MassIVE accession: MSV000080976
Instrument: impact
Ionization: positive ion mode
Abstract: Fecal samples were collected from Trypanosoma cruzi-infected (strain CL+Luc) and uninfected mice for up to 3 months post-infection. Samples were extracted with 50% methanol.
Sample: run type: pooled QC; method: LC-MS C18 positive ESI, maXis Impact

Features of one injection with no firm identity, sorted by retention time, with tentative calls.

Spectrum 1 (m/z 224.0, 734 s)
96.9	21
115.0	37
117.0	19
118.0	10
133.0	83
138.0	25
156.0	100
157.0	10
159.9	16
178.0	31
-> Reads as inorganic or metal-containing ion. A better scan would help confirm this. Estimated probability 0.70.

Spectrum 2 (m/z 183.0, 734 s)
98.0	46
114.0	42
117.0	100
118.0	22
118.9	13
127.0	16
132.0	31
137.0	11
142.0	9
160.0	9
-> Reads as inorganic or metal-containing ion. A better scan would help confirm this. Estimated probability 0.74.

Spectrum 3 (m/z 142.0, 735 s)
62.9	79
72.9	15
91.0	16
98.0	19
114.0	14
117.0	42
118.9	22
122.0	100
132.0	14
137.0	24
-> Reads as inorganic or metal-containing ion. A better scan would help confirm this. Estimated probability 0.76.

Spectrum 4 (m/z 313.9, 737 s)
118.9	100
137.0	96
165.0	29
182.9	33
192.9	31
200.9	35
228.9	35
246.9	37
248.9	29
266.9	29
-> Reads as inorganic or metal-containing ion. A better scan would help confirm this. Estimated probability 0.72.

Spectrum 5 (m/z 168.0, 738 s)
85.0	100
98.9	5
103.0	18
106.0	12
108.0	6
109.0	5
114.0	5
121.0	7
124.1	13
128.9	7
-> Reads as inorganic or metal-containing ion. A better scan would help confirm this. Estimated probability 0.78.
